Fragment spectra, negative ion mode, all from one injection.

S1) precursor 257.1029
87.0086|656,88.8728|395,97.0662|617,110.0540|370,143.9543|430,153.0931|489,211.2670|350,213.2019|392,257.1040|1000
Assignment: Tentative composition C12H17O6-. A better scan would help confirm this. The spectrum may be mixed. Observed at 29.7 min. Energy setting: 30.

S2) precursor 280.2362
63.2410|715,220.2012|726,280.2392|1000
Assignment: Tentative composition C18H31O2-. What was isolated is the M+1 isotope of that ion. Observed at 27.8 min. Energy setting: 30.

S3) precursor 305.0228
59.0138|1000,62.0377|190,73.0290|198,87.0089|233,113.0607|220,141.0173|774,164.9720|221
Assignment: No confident formula. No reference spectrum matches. The spectrum may be mixed. Observed at 28.5 min. Energy setting: 30.

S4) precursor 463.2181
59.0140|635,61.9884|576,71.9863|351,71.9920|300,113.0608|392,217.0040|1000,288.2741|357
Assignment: Tentative composition C21H35O11-. Another ion of the same compound would help confirm this. Some main peaks are unassigned, so the spectrum may be mixed. The spectrum may be mixed. Observed at 29.2 min. Energy setting: 30.

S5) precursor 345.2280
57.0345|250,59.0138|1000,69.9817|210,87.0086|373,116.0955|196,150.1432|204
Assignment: Tentative composition C18H33O6-. (p = 0.85) The spectrum may be mixed. Observed at 27.9 min. Energy setting: 30.
Fragment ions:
  87.0086 C3H3O3-
  59.0138 C2H3O2-
  57.0345 C3H5O-

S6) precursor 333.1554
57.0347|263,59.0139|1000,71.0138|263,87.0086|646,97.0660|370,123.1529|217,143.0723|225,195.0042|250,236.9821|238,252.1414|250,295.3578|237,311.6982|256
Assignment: Ion formula C15H25O8-; adduct and structure open. A better scan would help confirm this. (p = 0.93). Observed at 29.1 min. Energy setting: 30.
Fragment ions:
  143.0723 C7H11O3-
  97.0660 C6H9O-
  87.0086 C3H3O3-
  71.0138 C3H3O2-
  59.0139 C2H3O2-
  57.0347 C3H5O-

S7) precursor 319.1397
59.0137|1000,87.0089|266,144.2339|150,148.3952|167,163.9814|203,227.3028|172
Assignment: Ion formula C14H23O8-; adduct and structure open. (p = 0.93) The spectrum may be mixed. Observed at 29.2 min. Energy setting: 30.
Fragment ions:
  87.0089 C3H3O3-
  59.0137 C2H3O2-

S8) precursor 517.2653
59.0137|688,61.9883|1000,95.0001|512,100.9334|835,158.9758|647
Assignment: Tentative composition C25H41O11-. Another ion of the same compound would help confirm this. Some main peaks are unassigned, so the spectrum may be mixed. The spectrum may be mixed. Observed at 28.5 min. Energy setting: 30.

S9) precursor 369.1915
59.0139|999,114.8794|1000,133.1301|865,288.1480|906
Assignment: Ion formula C19H29O7-; adduct and structure open. Another ion of the same compound would help confirm this. Some main peaks are unassigned, so the spectrum may be mixed. The spectrum may be mixed. Observed at 28.9 min. Energy setting: 30.

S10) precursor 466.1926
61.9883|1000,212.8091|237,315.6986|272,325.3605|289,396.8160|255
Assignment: Ranked ion formulas (unconfirmed): C19H32NO12- 0.19. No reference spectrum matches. Observed at 28.6 min. Energy setting: 30.

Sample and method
Organism: Caenorhabditis elegans
Mass spectrometer: Thermo Orbitrap ID-X Tribrid
Medium: NGM plates with OP50, 51 mM NaCl
Genotype: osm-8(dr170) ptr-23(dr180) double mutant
Time: day 1 adult
Method: negative mode lipidomics, C18
Material: whole worms (day 1 adults)
This injection: sample source: C.Elegans tissue
Project: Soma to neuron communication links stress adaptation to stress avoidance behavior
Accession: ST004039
